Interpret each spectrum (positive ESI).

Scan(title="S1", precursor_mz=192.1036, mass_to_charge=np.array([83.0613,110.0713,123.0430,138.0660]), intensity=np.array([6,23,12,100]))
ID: Unassigned. Retention time: 44 s.

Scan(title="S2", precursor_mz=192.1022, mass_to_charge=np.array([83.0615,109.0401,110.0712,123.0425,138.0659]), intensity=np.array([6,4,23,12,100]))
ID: Fragments with one fitting formula: 138.0659 C6H8N3O+. Retention time: 145 s.

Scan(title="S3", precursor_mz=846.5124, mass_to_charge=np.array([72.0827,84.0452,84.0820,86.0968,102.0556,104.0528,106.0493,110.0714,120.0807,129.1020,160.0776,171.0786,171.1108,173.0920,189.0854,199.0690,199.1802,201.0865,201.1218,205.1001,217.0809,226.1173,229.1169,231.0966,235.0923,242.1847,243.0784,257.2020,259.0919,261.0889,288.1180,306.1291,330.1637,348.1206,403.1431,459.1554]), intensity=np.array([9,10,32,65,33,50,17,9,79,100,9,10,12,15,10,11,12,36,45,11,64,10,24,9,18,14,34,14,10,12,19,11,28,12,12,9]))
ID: Fragments with one fitting formula: 173.0920 C7H13N2O3+, 129.1020 C6H13N2O+, 120.0807 C8H10N+, 110.0714 C5H8N3+, 86.0968 C5H12N+. Commonly read as 120.0807 (phenylalanine immonium), 86.0968 (leucine or isoleucine immonium), though other structures fit. Retention time: 274 s.

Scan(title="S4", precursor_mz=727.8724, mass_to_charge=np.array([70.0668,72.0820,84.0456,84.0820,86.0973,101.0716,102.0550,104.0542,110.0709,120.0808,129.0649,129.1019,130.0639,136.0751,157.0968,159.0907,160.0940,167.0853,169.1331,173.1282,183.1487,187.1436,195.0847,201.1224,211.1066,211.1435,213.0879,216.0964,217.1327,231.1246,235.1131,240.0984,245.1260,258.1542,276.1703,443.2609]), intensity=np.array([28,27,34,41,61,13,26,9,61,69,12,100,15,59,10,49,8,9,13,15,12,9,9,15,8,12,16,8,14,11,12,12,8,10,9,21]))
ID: Fragments with one fitting formula: 173.1282 C8H17N2O2+, 169.1331 C9H17N2O+, 157.0968 C7H13N2O2+, 136.0751 C8H10NO+, 129.1019 C6H13N2O+, 120.0808 C8H10N+, 110.0709 C5H8N3+, 102.0550 C4H8NO2+. Commonly read as 136.0751 (tyrosine immonium), 120.0808 (phenylalanine immonium), 110.0709 (histidine immonium), though other structures fit. Retention time: 284 s.

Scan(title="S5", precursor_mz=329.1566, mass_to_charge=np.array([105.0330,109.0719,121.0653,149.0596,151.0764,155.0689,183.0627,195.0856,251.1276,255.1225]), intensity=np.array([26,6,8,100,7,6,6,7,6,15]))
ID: Fragments with one fitting formula: 105.0330 C7H5O+. Commonly read as 105.0330 (benzoyl), though other structures fit. Ranked ion formulas (unconfirmed): C14H26NaO7+ (72% of fragment height); C20H25O2S+ (41% of fragment height). Retention time: 207 s.

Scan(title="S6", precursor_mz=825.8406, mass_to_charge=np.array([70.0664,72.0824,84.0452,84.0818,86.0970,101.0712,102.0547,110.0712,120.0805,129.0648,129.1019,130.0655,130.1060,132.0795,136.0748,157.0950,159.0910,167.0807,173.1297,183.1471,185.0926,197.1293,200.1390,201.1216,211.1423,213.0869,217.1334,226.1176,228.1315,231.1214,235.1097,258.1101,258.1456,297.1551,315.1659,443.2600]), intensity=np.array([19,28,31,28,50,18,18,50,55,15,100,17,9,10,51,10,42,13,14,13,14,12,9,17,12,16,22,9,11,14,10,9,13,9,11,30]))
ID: Fragments with one fitting formula: 129.1019 C6H13N2O+, 120.0805 C8H10N+, 110.0712 C5H8N3+, 102.0547 C4H8NO2+, 101.0712 C4H9N2O+. Commonly read as 120.0805 (phenylalanine immonium), 110.0712 (histidine immonium), though other structures fit. Retention time: 283 s.

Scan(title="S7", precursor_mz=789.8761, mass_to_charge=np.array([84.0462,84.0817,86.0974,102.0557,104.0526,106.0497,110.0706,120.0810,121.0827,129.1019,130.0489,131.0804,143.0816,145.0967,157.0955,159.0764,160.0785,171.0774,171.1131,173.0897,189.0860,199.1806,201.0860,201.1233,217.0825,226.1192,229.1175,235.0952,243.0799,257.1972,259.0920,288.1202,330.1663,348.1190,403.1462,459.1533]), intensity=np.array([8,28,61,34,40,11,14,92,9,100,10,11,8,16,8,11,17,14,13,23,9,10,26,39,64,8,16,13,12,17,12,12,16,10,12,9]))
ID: Fragments with one fitting formula: 171.1131 C8H15N2O2+, 159.0764 C6H11N2O3+, 145.0967 C6H13N2O2+, 143.0816 C6H11N2O2+, 129.1019 C6H13N2O+, 120.0810 C8H10N+, 106.0497 C3H8NO3+. Commonly read as 120.0810 (phenylalanine immonium), though other structures fit. Retention time: 270 s.

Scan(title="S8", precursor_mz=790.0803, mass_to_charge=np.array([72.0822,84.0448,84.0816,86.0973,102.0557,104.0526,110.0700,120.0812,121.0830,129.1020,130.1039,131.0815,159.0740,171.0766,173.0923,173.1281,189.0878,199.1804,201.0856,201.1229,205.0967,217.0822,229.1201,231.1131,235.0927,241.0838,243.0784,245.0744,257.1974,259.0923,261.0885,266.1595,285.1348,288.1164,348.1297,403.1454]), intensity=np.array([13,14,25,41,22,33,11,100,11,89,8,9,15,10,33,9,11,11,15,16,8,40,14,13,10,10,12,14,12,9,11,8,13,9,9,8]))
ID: Fragments with one fitting formula: 173.1281 C8H17N2O2+, 173.0923 C7H13N2O3+, 171.0766 C7H11N2O3+, 131.0815 C5H11N2O2+, 129.1020 C6H13N2O+, 84.0448 C4H6NO+. Retention time: 273 s.

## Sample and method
Acquired on: maXis
Run type: blank
Title: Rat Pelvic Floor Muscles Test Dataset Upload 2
